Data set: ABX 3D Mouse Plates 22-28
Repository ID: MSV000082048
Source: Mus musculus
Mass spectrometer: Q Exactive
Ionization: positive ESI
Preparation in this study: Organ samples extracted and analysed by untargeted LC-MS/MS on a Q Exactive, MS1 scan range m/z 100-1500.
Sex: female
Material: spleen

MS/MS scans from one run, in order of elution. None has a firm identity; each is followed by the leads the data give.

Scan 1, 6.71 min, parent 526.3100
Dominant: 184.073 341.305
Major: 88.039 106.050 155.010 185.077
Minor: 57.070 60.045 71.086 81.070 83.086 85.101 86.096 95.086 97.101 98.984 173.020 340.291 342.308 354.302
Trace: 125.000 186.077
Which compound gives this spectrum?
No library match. No formula scored well. Small ions: 106.050 C3H8NO3+, 97.101 C7H13+, 95.086 C7H11+, 88.039 C3H6NO2+, 86.096 C5H12N+, 85.101 C6H13+, 83.086 C6H11+, 81.070 C6H9+, 71.086 C5H11+, 60.045 C2H6NO+, 57.070 C4H9+.

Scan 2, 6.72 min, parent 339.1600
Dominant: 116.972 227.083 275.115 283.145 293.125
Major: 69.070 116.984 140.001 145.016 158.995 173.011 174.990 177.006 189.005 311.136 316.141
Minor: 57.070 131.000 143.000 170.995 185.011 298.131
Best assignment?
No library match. No formula scored well. Small ions: 69.070 C5H9+, 57.070 C4H9+.

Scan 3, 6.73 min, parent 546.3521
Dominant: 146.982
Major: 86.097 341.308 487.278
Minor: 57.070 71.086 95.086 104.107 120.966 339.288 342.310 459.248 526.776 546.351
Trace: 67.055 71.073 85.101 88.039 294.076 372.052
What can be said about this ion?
C26H54NNaO7P+; most likely C26H54NO7P as [M+Na]+. No structure assigned. Estimated probability 0.98.
Fragment ions: 57.070 C4H9+ | 71.086 C5H11+ | 86.097 C5H12N+ | 95.086 C7H11+ | 104.107 C5H14NO+ | 146.982 C2H5NaO4P+ | 339.288 C21H39O3+ | 341.308 C24H39N+• | 459.248 C21H41NaO7P+ | 487.278 C23H45NaO7P+ | 546.351 precursor

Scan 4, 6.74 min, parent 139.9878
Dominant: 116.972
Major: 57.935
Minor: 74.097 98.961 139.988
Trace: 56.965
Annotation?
Likely inorganic or metal-containing ion. This scan alone may not settle the call. Estimated probability 0.78.

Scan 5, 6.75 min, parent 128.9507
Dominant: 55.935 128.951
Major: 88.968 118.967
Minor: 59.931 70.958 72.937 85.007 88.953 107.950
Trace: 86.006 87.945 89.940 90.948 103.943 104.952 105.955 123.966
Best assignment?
Likely inorganic or metal-containing ion. Estimated probability 0.80.

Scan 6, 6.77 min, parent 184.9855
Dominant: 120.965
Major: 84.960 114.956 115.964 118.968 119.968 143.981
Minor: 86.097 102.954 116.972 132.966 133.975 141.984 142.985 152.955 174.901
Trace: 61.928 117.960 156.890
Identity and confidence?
Likely inorganic or metal-containing ion. Estimated probability 0.80.

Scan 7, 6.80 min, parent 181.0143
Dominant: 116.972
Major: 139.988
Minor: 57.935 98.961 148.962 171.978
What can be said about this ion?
Likely inorganic or metal-containing ion. Estimated probability 0.80.

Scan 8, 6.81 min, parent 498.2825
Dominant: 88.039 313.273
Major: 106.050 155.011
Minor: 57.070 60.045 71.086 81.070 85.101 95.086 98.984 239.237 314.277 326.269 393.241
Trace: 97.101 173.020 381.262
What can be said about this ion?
Tentatively the lipid LPS 16:0 (C22H44NO9P, [M+H]+). Estimated probability 0.60.
Fragment ions: 57.070 C4H9+ | 60.045 C2H6NO+ | 71.086 C5H11+ | 81.070 C6H9+ | 85.101 C6H13+ | 88.039 C3H6NO2+ | 95.086 C7H11+ | 98.984 H4O4P+ | 106.050 C3H8NO3+ | 155.011 C3H8O5P+ | 239.237 C16H31O+ | 313.273 C19H37O3+ | 326.269 C19H36NO3+ | 393.241 C19H38O6P+

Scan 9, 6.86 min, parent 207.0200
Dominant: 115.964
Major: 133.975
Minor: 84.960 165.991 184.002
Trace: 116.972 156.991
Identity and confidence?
Likely inorganic or metal-containing ion. Estimated probability 0.80.

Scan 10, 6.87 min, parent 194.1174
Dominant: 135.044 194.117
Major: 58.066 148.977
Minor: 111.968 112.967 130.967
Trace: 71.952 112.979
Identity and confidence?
Tentatively (4-carboxyphenyl)methyl-trimethylazanium, C[N+](C)(C)Cc1ccc(C(=O)O)cc1 (C11H16NO2, [M]+). Estimated probability 0.53.
Fragment ions: 58.066 C3H8N+ | 135.044 C8H7O2+ | 194.117 precursor
Candidates for C11H16NO2 [M]+, with the chance of each: (4-carboxyphenyl)methyl-trimethylazanium, C[N+](C)(C)Cc1ccc(C(=O)O)cc1, p=0.53 | not listed, p=0.47

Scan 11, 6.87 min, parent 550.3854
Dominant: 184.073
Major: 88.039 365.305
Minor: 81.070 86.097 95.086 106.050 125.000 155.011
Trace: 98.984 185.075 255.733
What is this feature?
Tentatively the lipid LPE 23:1 (C28H56NO7P, [M+H]+). Estimated probability 0.58.
Fragment ions: 81.070 C6H9+ | 86.097 C5H12N+ | 88.039 C3H6NO2+ | 95.086 C7H11+ | 106.050 C3H8NO3+ | 125.000 C2H6O4P+ | 155.011 C3H8O5P+ | 184.073 C5H15NO4P+ | 365.305 C23H41O3+

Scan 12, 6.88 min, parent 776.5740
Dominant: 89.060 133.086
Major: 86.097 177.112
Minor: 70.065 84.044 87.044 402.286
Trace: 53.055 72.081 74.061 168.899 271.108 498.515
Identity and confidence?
Ion formula probably C38H82NO14+. Estimated probability 0.59.
Fragment ions: 87.044 C4H7O2+ | 89.060 C4H9O2+ | 133.086 C6H13O3+ | 177.112 C8H17O4+ | 402.286 C21H40NO6+
Candidates for C38H78O14 [M+NH4]+, with the chance of each: CCCCCCCCCCCCOCCOCCOCCOCCOCCOCCOCCOCCOCCOCCOCCOCCOCCO, p=0.46 | not listed, p=0.54

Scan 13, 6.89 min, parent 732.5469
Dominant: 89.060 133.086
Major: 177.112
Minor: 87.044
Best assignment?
[M+NH4]+ of C36H74O13; a weak lead is CCCCCCCCCCCCOCCOCCOCCOCCOCCOCCOCCOCCOCCOCCOCCOCCO or something close to it. Class: Organooxygen compounds. Estimated probability 0.52.
Fragment ions: 87.044 C4H7O2+ | 89.060 C4H9O2+ | 133.086 C6H13O3+ | 177.112 C8H17O4+
Candidates for C36H74O13 [M+NH4]+, with the chance of each: CCCCCCCCCCCCOCCOCCOCCOCCOCCOCCOCCOCCOCCOCCOCCOCCO, p=0.52 | not listed, p=0.48

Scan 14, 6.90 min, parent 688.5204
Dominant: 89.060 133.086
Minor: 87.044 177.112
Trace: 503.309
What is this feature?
C34H74NO12+; most likely C34H70O12 as [M+NH4]+. No structure assigned. Class: Organooxygen compounds. Estimated probability 0.89.
Fragment ions: 87.044 C4H7O2+ | 89.060 C4H9O2+ | 133.086 C6H13O3+ | 177.112 C8H17O4+
Candidates for C34H70O12 [M+NH4]+, with the chance of each: CCCCCCCCCCCCOCCOCCOCCOCCOCCOCCOCCOCCOCCOCCOCCO, p=0.36 | CCCCCCCCCCC(C)OCCOCCOCCOCCOCCOCCOCCOCCOCCOCCOCCO (in silico), p=0.04 | not listed, p=0.60

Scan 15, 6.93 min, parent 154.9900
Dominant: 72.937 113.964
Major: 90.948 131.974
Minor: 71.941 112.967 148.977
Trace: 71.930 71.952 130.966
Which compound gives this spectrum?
Likely inorganic or metal-containing ion. Estimated probability 0.80.

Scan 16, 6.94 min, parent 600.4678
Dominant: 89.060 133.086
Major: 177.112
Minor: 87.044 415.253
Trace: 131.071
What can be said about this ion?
[M+NH4]+ of C30H62O10; probably Polidocanol, CCCCCCCCCCCCOCCOCCOCCOCCOCCOCCOCCOCCOCCO or a near isomer. Class: Organooxygen compounds. Estimated probability 0.86.
Fragment ions: 87.044 C4H7O2+ | 89.060 C4H9O2+ | 133.086 C6H13O3+ | 177.112 C8H17O4+ | 415.253 C18H39O10+
Candidates for C30H62O10 [M+NH4]+, with the chance of each: Polidocanol, CCCCCCCCCCCCOCCOCCOCCOCCOCCOCCOCCOCCOCCO, p=0.86 | not listed, p=0.14

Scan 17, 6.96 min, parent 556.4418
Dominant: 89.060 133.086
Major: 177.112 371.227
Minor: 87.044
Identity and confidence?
[M+NH4]+ of C28H58O9; probably Octaethylene glycol monododecyl ether, CCCCCCCCCCCCOCCOCCOCCOCCOCCOCCOCCOCCO or a near isomer. Class: Organooxygen compounds. Estimated probability 0.74.
Fragment ions: 87.044 C4H7O2+ | 89.060 C4H9O2+ | 133.086 C6H13O3+ | 177.112 C8H17O4+ | 371.227 C16H35O9+
Candidates for C28H58O9 [M+NH4]+, with the chance of each: Octaethylene glycol monododecyl ether, CCCCCCCCCCCCOCCOCCOCCOCCOCCOCCOCCOCCO, p=0.74 | not listed, p=0.26

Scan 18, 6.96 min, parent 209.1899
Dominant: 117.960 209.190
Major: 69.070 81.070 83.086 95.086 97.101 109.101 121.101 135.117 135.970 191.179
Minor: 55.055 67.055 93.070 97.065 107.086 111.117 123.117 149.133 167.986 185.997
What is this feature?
The ion is C14H25O+. Estimated probability 1.00.
Fragment ions: 55.055 C4H7+ | 67.055 C5H7+ | 69.070 C5H9+ | 81.070 C6H9+ | 83.086 C6H11+ | 93.070 C7H9+ | 95.086 C7H11+ | 97.065 C6H9O+ | 97.101 C7H13+ | 107.086 C8H11+ | 109.101 C8H13+ | 111.117 C8H15+ | 121.101 C9H13+ | 123.117 C9H15+ | 135.117 C10H15+ | 149.133 C11H17+ | 191.179 C14H23+ | 209.190 precursor

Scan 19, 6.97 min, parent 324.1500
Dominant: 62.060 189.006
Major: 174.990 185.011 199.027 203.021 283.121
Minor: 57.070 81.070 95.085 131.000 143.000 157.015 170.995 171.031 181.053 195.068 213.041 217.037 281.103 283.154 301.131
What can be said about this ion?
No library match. No formula scored well. Small ions: 95.085 C7H11+, 81.070 C6H9+, 62.060 C2H8NO+, 57.070 C4H9+.

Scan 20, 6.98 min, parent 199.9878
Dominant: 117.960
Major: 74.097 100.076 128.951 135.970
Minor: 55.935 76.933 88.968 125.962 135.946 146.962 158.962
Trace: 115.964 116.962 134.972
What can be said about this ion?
Likely inorganic or metal-containing ion. Estimated probability 0.80.

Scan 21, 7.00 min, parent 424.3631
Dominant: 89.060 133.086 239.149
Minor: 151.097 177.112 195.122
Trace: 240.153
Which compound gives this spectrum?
[M+NH4]+ of C22H46O6; probably Laureth-5, CCCCCCCCCCCCOCCOCCOCCOCCOCCO or a near isomer. Class: Organooxygen compounds. Estimated probability 0.78.
Fragment ions: 151.097 C6H15O4+ | 195.122 C8H19O5+ | 239.149 C10H23O6+
Candidates for C22H46O6 [M+NH4]+, with the chance of each: Laureth-5, CCCCCCCCCCCCOCCOCCOCCOCCOCCO, p=0.49 | CCCCCCCCCCC(C)OCCOCCOCCOCCOCCO, p=0.17 | CCCCCCCCCC(CC)OCCOCCOCCOCCOCCO, p=0.09 | CCCCCCCC(CCCC)OCCOCCOCCOCCOCCO, p=0.04 | not listed, p=0.21

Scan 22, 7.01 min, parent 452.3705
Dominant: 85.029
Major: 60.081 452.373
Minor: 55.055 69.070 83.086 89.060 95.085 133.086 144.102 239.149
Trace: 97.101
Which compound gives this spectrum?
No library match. No formula scored well. Small ions: 133.086 C6H13O3+, 89.060 C4H9O2+, 85.029 C4H5O2+, 83.086 C6H11+, 69.070 C5H9+, 60.081 C3H10N+.
